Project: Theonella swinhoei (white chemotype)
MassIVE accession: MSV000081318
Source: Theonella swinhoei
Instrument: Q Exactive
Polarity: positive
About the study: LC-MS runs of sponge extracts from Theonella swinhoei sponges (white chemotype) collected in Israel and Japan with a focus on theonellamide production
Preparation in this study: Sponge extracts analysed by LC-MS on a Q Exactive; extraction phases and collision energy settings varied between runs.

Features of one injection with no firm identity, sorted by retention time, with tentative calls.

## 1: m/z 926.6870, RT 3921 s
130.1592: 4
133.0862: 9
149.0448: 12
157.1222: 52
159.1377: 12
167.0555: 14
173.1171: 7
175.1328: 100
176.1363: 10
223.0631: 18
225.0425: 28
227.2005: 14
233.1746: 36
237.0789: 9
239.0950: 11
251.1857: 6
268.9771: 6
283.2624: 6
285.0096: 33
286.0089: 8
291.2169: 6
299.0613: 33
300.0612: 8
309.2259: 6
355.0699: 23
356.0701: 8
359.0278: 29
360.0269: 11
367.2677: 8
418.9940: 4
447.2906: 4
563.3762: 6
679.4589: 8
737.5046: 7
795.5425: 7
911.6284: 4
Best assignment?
Reads as siloxane background ion. A better scan would help confirm this. (p = 0.93)

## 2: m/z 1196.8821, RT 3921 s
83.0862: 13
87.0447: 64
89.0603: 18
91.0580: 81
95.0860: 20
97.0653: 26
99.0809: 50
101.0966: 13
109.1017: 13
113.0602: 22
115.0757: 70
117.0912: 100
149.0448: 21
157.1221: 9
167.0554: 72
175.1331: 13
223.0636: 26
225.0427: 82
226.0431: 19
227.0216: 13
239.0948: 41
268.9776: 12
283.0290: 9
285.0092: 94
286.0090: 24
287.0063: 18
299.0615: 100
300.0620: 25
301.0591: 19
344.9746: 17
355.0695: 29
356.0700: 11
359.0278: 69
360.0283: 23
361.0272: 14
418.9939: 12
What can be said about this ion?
Reads as siloxane background ion. (p = 0.95)

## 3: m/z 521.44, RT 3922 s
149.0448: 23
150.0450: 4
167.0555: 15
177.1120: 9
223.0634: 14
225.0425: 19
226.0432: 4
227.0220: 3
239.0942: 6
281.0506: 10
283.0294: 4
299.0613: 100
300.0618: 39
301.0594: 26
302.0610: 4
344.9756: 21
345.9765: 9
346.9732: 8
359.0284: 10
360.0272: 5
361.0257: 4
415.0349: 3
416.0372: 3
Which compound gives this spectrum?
Reads as siloxane background ion. (p = 0.95)

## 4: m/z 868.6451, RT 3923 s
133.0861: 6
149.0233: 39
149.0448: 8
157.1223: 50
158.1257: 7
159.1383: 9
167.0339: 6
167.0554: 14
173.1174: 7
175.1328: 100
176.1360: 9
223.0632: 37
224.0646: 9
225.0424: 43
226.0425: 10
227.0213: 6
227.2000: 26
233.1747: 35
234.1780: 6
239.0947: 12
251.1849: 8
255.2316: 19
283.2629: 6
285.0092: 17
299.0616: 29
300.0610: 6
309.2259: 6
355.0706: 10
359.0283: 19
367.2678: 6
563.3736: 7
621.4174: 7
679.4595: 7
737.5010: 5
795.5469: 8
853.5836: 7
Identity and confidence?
Fragments with one fitting formula: 159.1383 C9H19O2+, 133.0861 C6H13O3+. No formula scored well. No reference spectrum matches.

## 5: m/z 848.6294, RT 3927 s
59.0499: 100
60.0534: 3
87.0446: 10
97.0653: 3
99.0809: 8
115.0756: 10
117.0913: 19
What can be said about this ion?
Fragments with one fitting formula: 117.0913 C6H13O2+, 115.0756 C6H11O2+, 99.0809 C6H11O+, 87.0446 C4H7O2+, 59.0499 C3H7O+. No formula scored well. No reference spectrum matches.

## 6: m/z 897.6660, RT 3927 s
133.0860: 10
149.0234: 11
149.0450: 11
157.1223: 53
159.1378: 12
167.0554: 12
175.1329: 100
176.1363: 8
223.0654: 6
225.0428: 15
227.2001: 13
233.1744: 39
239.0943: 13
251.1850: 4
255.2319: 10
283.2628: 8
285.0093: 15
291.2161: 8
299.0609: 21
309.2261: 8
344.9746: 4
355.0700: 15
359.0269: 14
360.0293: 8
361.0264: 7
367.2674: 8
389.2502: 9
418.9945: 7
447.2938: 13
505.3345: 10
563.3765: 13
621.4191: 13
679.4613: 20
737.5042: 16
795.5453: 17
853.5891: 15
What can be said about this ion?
Reads as siloxane background ion. A better scan would help confirm this. (p = 0.93)

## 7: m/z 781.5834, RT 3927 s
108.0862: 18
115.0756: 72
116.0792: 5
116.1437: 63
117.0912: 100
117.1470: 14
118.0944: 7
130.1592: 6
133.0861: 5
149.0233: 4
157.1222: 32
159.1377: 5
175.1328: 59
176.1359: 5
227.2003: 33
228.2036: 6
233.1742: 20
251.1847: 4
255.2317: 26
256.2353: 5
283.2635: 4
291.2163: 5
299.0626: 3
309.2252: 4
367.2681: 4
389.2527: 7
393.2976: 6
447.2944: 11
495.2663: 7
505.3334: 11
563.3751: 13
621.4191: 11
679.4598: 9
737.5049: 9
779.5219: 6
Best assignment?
Fragments with one fitting formula: 130.1592 C8H20N+, 117.0912 C6H13O2+, 116.1437 C7H18N+, 115.0756 C6H11O2+. No formula scored well. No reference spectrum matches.

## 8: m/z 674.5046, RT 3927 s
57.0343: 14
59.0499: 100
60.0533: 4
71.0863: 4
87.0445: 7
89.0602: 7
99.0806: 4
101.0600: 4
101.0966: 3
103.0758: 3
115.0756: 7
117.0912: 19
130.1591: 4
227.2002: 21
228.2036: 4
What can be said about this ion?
Fragments with one fitting formula: 117.0912 C6H13O2+, 115.0756 C6H11O2+, 89.0602 C4H9O2+, 87.0445 C4H7O2+, 59.0499 C3H7O+, 57.0343 C3H5O+. No formula scored well. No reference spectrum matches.

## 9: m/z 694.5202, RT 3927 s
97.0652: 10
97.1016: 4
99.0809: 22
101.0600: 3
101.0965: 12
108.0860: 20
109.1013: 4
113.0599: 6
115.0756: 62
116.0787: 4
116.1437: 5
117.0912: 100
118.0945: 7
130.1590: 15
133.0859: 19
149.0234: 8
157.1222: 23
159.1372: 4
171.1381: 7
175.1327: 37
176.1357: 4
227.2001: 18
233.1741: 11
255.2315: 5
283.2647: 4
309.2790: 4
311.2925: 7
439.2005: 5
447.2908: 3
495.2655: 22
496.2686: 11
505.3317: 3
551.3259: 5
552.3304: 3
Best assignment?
Fragments with one fitting formula: 130.1590 C8H20N+, 117.0912 C6H13O2+, 116.1437 C7H18N+, 115.0756 C6H11O2+, 113.0599 C6H9O2+, 101.0965 C6H13O+, 99.0809 C6H11O+, 97.0652 C6H9O+. No formula scored well. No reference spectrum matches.

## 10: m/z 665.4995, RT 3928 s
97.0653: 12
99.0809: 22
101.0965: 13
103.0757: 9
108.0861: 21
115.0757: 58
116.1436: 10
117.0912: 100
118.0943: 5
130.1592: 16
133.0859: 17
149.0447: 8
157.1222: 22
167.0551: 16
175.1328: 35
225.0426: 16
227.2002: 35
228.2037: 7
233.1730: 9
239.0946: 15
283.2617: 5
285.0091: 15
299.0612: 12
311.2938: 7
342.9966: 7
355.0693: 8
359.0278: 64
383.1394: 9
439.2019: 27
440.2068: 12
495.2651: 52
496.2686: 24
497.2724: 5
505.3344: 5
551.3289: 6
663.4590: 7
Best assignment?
Fragments with one fitting formula: 130.1592 C8H20N+, 117.0912 C6H13O2+, 116.1436 C7H18N+, 115.0757 C6H11O2+, 103.0757 C5H11O2+, 101.0965 C6H13O+, 99.0809 C6H11O+, 97.0653 C6H9O+. No formula scored well. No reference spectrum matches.

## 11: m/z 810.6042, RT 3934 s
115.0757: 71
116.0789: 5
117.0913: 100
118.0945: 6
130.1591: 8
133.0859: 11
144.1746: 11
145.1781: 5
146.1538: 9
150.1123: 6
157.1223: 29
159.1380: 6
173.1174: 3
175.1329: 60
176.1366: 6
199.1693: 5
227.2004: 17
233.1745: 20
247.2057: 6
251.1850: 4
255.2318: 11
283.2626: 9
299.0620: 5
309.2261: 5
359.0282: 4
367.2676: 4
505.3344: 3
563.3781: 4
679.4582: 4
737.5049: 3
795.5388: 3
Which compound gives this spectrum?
Fragments with one fitting formula: 130.1591 C8H20N+, 117.0913 C6H13O2+, 115.0757 C6H11O2+. No formula scored well. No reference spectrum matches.

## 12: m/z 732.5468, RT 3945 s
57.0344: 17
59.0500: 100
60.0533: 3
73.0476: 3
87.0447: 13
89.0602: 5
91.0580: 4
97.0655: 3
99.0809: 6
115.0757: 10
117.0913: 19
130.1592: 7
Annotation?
Fragments with one fitting formula: 130.1592 C8H20N+, 117.0913 C6H13O2+, 115.0757 C6H11O2+, 99.0809 C6H11O+, 87.0447 C4H7O2+, 59.0500 C3H7O+. No formula scored well. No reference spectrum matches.

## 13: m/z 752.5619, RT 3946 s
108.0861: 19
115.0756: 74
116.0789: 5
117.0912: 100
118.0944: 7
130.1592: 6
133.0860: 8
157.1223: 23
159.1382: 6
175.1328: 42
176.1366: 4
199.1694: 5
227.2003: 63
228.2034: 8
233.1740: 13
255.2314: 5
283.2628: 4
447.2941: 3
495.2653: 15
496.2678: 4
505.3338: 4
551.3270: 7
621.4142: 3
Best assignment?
Fragments with one fitting formula: 130.1592 C8H20N+, 117.0912 C6H13O2+, 115.0756 C6H11O2+. No formula scored well. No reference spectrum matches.

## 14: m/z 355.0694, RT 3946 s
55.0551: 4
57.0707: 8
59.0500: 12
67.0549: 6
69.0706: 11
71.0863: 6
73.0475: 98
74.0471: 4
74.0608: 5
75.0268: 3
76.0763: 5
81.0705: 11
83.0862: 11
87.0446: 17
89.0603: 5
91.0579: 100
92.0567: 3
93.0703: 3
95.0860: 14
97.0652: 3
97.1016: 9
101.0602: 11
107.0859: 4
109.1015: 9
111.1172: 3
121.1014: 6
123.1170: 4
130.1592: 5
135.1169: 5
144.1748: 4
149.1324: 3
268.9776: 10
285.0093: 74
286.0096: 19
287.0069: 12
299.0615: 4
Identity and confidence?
Reads as siloxane background ion. (p = 0.95)

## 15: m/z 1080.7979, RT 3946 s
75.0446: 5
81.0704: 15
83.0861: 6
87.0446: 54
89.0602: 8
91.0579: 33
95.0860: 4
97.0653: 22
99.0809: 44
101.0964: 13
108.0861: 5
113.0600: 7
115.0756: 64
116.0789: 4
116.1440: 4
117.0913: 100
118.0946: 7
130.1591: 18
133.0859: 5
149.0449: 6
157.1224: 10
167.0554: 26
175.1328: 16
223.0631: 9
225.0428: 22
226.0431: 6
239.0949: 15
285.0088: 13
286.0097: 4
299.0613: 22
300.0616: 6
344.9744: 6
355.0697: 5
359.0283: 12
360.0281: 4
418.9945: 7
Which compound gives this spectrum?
Reads as siloxane background ion. A better scan would help confirm this. (p = 0.93)

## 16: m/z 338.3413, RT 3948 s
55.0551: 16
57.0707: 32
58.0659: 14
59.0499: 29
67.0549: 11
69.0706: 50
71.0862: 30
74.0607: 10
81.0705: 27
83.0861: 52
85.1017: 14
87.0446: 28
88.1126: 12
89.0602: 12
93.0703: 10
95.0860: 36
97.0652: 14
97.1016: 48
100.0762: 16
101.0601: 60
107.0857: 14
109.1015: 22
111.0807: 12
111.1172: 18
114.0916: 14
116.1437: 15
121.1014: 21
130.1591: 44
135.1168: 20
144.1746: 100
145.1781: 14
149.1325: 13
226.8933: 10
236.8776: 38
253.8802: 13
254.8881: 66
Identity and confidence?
Fragments with one fitting formula: 135.1168 C10H15+, 130.1591 C8H20N+, 121.1014 C9H13+, 116.1437 C7H18N+, 114.0916 C6H12NO+, 111.1172 C8H15+, 111.0807 C7H11O+, 109.1015 C8H13+, 107.0857 C8H11+, 101.0601 C5H9O2+, 100.0762 C5H10NO+, 97.1016 C7H13+, 97.0652 C6H9O+, 95.0860 C7H11+, 93.0703 C7H9+, 89.0602 C4H9O2+, 88.1126 C5H14N+, 87.0446 C4H7O2+, 85.1017 C6H13+, 83.0861 C6H11+, 81.0705 C6H9+, 74.0607 C3H8NO+, 71.0862 C5H11+, 69.0706 C5H9+, 67.0549 C5H7+, 59.0499 C3H7O+, 58.0659 C3H8N+, 57.0707 C4H9+, 55.0551 C4H7+. No formula scored well. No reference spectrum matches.
